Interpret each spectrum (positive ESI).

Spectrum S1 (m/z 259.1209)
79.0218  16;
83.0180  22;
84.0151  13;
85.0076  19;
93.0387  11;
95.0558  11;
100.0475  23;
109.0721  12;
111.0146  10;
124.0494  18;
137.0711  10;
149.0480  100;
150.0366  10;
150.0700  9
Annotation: Fragments with one fitting formula: 137.0711 C7H9N2O+. No formula scored well. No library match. Retention 0.5 min.

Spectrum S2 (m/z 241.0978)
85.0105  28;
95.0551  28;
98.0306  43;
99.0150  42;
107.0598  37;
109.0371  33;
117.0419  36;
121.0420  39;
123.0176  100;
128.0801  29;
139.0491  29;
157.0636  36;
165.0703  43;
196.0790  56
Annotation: Fragments with one fitting formula: 165.0703 C13H9+. No formula scored well. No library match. Retention 0.5 min.

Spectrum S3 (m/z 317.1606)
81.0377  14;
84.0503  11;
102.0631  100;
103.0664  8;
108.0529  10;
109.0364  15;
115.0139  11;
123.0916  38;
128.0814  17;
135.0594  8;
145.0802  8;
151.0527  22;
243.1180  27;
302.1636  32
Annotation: Fragments with one fitting formula: 128.0814 C5H10N3O+, 123.0916 C7H11N2+. No formula scored well. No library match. Retention 2.4 min.

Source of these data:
Organism: Trachymyrmex septentrionalis and its fungal garden
Mass spectrometer: impact HD
This injection: extract: dichloromethane:methanol 2:1; material: fungus garden; latitude and longitude as deposited: 34.93 N, 79.36 W
Title: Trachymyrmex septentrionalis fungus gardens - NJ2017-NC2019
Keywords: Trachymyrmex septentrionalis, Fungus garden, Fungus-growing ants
